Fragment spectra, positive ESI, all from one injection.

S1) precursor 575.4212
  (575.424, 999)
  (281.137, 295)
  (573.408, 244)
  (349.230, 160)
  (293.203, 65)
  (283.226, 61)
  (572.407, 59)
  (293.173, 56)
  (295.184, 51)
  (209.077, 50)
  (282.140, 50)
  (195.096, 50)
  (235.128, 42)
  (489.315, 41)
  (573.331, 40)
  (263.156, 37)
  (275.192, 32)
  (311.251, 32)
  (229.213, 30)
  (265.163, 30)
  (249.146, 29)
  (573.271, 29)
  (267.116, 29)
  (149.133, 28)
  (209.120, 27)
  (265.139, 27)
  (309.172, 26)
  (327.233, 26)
By mass alone: 149.133 C11H17+. No confident formula. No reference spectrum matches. tR 8.2 min.

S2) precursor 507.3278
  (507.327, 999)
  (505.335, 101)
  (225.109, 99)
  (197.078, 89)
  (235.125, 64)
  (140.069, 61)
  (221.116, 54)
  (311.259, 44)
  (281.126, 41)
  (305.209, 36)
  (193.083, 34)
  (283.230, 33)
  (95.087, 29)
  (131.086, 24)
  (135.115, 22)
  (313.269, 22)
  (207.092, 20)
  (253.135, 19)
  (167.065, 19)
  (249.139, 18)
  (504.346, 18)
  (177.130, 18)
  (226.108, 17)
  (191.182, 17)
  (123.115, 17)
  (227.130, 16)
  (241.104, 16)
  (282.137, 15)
By mass alone: 131.086 C10H11+, 95.087 C7H11+. No confident formula. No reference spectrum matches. tR 7.6 min.

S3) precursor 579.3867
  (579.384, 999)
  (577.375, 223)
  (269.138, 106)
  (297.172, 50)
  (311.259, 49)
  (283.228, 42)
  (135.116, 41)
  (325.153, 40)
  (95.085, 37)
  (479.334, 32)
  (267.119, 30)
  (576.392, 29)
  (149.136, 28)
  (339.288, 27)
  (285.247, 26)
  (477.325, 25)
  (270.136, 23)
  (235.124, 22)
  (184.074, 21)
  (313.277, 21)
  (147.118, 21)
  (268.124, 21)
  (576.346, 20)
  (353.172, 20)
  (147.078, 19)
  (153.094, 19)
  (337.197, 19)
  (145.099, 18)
Best ion formula, uncertain: C33H55O8+. This ion alone may not settle the call. tR 7.7 min.
Assigned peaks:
95.085: C7H11+
135.116: C10H15+
267.119: C21H15+
269.138: C14H21O5+
283.228: C17H31O3+
297.172: C16H25O5+
311.259: C19H35O3+
337.197: C19H29O5+
339.288: C21H39O3+
479.334: C28H47O6+
579.384: C33H55O8+ (precursor)

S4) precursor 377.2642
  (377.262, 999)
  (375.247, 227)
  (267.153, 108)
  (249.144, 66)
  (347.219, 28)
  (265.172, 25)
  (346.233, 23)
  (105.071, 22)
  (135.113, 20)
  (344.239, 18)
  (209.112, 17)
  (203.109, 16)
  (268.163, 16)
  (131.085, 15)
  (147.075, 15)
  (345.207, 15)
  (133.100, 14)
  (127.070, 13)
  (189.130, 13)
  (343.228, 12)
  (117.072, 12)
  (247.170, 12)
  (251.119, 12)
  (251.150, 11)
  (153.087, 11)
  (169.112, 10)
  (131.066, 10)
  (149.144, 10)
By mass alone: 147.075 C5H11N2O3+, 131.085 C10H11+, 105.071 C8H9+. Candidate ion formulas, none certain: C18H37N2O6+ (74% of fragment height). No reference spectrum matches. tR 6.6 min.

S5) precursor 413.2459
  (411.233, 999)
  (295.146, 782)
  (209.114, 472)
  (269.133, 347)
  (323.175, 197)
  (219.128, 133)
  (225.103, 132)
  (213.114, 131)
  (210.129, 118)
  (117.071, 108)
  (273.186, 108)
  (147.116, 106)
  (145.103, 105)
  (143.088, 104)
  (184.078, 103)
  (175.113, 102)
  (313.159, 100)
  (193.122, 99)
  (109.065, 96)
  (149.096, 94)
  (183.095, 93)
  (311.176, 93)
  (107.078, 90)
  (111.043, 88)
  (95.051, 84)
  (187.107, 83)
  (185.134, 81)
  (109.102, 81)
By mass alone: 117.071 C9H9+, 109.102 C8H13+. No confident formula. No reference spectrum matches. tR 5.9 min.

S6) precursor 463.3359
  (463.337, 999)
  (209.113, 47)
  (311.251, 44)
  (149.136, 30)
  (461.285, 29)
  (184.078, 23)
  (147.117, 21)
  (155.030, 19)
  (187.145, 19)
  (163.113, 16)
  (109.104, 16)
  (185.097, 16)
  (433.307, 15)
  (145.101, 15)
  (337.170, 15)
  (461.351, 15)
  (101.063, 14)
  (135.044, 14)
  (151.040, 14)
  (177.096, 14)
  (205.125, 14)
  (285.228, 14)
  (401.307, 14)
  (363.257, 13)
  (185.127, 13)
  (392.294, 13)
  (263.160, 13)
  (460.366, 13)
By mass alone: 147.117 C11H15+, 145.101 C11H13+. No confident formula. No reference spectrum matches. tR 7.3 min.

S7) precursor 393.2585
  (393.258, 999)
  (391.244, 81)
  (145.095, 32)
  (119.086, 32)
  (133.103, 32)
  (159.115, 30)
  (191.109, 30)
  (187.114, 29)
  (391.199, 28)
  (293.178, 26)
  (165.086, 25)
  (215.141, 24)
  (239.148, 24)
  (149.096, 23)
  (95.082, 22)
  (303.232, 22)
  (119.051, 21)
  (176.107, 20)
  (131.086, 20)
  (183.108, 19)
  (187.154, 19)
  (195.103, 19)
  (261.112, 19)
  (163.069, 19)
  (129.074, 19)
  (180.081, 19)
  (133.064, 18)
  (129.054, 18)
Best ion formula, uncertain: C21H38NaO5+. This ion alone may not settle the call. tR 6.2 min.

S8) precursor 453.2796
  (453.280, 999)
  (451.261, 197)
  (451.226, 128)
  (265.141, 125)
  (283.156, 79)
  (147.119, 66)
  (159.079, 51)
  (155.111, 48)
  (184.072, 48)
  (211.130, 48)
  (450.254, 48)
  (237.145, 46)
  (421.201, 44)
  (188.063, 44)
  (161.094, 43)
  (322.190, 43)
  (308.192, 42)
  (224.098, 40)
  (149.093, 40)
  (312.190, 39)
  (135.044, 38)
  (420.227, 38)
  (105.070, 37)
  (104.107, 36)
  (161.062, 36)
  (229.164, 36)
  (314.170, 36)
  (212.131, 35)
By mass alone: 105.070 C8H9+, 104.107 C5H14NO+. No confident formula. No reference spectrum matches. tR 5.3 min.

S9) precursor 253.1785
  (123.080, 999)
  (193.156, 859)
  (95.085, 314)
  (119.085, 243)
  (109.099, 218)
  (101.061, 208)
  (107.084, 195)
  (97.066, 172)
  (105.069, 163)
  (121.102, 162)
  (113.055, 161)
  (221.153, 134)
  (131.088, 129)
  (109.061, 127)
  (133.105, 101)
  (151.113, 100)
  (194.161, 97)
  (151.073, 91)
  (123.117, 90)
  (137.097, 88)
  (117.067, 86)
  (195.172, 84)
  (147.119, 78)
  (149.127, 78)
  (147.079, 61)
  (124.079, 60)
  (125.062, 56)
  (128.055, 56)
Ion C15H25O3+, likely [M+H]+ of C15H24O3; structure open. tR 6.1 min.
Structure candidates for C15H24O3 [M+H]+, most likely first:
22% 1-(2,6,6-trimethyl-3-oxocyclohexen-1-yl)butan-2-yl acetate, CCC(CC1=C(C)C(=O)CCC1(C)C)OC(C)=O
4% CC(=O)OCCC1(C)C(C)C(=O)C2CC1C2(C)C
4% 4-(2,6,6-trimethyl-3-oxocyclohexen-1-yl)butan-2-yl acetate, CC(=O)OC(C)CCC1=C(C)C(=O)CCC1(C)C (in silico)
70% not listed
Assigned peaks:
95.085: C7H11+
97.066: C6H9O+
105.069: C8H9+
109.099: C8H13+
119.085: C9H11+
121.102: C9H13+
123.080: C8H11O+
123.117: C9H15+
137.097: C9H13O+
151.113: C10H15O+
221.153: C14H21O2+ (CH4O lost)

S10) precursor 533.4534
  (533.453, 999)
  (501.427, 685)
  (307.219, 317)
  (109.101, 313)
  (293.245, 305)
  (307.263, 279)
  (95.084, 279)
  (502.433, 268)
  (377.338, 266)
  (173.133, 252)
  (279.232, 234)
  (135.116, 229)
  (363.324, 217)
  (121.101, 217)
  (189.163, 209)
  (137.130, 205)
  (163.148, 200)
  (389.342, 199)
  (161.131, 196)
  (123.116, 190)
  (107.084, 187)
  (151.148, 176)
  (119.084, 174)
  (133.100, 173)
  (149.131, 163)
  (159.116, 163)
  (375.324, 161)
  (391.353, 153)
Best ion formula, uncertain: C34H61O4+. tR 6.5 min.
Assigned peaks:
95.084: C7H11+
107.084: C8H11+
109.101: C8H13+
119.084: C9H11+
121.101: C9H13+
123.116: C9H15+
133.100: C10H13+
135.116: C10H15+
149.131: C11H17+
151.148: C11H19+
159.116: C12H15+
161.131: C12H17+
163.148: C12H19+
173.133: C13H17+
189.163: C14H21+
279.232: C18H31O2+
293.245: C19H33O2+
307.263: C20H35O2+
363.324: C24H43O2+
375.324: C25H43O2+
377.338: C25H45O2+
389.342: C26H45O2+
391.353: C26H47O2+
501.427: C33H57O3+ (CH4O lost)
533.453: C34H61O4+ (precursor)

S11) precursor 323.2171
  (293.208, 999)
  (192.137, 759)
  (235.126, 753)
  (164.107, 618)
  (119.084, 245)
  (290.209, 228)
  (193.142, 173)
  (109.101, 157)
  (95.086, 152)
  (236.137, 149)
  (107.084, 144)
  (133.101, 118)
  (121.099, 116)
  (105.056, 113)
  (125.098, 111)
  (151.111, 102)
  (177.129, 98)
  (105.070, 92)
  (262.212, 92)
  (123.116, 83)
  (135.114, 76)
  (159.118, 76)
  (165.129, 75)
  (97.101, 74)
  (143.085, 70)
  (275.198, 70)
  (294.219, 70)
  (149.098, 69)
Neutral losses: CH2O to 293.208. By mass alone: 159.118 C12H15+, 133.101 C10H13+, 105.070 C8H9+, 97.101 C7H13+, 95.086 C7H11+. No confident formula. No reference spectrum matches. tR 6.6 min.

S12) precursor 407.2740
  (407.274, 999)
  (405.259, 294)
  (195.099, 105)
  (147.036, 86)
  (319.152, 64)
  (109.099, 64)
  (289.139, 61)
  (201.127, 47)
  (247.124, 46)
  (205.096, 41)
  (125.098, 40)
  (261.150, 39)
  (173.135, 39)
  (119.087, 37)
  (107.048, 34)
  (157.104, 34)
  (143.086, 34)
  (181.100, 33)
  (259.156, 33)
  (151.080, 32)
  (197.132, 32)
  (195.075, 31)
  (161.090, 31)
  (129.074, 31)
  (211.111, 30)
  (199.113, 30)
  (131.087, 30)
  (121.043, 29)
By mass alone: 143.086 C11H11+. No confident formula. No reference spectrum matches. tR 6.0 min.

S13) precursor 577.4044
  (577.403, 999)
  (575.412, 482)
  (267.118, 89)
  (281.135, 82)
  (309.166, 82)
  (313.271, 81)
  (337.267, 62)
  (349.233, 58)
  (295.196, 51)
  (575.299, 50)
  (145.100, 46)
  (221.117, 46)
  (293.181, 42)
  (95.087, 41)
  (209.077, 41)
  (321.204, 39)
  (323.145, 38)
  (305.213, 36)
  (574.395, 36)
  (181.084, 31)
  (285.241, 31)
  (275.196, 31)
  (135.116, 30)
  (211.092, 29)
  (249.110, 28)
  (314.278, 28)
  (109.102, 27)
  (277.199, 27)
By mass alone: 109.102 C8H13+, 95.087 C7H11+. No confident formula. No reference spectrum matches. tR 8.2 min.

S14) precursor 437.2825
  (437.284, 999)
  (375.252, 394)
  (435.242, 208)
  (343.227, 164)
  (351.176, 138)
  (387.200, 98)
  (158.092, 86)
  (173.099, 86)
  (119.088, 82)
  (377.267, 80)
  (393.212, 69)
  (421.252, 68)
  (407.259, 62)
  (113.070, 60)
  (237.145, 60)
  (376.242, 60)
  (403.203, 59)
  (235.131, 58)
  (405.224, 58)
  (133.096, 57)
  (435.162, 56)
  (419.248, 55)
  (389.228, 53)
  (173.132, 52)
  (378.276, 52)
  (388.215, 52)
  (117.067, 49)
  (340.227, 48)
By mass alone: 133.096 C5H13N2O2+. No confident formula. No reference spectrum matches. tR 5.6 min.

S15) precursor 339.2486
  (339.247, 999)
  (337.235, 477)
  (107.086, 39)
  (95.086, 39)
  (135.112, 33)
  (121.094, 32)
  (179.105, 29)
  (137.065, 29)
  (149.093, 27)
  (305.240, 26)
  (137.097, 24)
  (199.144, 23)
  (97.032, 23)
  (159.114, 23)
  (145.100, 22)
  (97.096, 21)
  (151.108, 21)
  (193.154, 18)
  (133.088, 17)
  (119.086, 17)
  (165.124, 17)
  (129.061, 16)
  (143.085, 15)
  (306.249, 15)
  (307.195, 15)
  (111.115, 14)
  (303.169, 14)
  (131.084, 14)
By mass alone: 107.086 C8H11+, 95.086 C7H11+. No confident formula. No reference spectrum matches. tR 6.5 min.

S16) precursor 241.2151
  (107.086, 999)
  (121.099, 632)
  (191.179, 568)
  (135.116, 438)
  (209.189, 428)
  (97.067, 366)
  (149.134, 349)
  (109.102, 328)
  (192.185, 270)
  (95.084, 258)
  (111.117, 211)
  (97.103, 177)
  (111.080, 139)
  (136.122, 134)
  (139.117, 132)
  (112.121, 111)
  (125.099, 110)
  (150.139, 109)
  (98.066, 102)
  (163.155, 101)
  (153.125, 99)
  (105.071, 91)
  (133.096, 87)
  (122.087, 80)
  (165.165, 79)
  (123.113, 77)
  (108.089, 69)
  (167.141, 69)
Ion C15H29O2+, likely [M+H]+ of C15H28O2; structure open. Class: Fatty Acyls. tR 7.4 min.
Assigned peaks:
95.084: C7H11+
105.071: C8H9+
107.086: C8H11+
109.102: C8H13+
111.080: C7H11O+
111.117: C8H15+
165.165: C12H21+ (C3H8O2 lost)
191.179: C14H23+ (CH6O2 lost)
209.189: C14H25O+ (CH4O lost)

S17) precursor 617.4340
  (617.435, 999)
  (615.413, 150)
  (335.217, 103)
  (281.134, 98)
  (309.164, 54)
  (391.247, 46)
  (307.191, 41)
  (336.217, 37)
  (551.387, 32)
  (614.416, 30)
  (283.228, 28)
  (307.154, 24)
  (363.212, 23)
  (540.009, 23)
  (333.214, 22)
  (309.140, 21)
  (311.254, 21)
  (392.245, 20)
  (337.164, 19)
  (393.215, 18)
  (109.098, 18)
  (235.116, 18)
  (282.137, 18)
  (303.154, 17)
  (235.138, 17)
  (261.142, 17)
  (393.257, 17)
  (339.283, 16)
No confident formula. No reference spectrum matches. tR 8.1 min.

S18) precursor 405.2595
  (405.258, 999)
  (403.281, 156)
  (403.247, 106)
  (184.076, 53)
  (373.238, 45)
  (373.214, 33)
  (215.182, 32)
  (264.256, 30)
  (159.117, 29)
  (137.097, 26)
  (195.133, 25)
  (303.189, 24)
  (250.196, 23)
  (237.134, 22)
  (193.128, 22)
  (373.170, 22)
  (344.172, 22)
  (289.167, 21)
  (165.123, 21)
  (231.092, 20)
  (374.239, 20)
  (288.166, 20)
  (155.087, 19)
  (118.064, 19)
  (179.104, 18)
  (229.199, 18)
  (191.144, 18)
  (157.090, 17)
By mass alone: 159.117 C12H15+, 137.097 C9H13O+. No confident formula. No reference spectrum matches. tR 6.9 min.

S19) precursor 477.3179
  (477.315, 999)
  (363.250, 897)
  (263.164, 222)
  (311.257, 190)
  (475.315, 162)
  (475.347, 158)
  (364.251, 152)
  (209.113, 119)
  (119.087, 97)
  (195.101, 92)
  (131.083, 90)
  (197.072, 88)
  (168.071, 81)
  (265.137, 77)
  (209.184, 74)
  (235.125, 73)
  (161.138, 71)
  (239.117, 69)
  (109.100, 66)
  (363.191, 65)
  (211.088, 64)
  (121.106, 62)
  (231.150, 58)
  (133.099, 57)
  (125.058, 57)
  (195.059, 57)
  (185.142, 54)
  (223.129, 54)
Best ion formula, uncertain: C31H42NO3+. What was isolated is the M+1 isotope of that ion. tR 7.4 min.

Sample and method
Source given for the study: animalia
MS platform: maXis
Preparation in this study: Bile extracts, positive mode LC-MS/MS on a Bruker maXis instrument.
Material: bile
Method: positive mode LC-MS/MS, maXis
Data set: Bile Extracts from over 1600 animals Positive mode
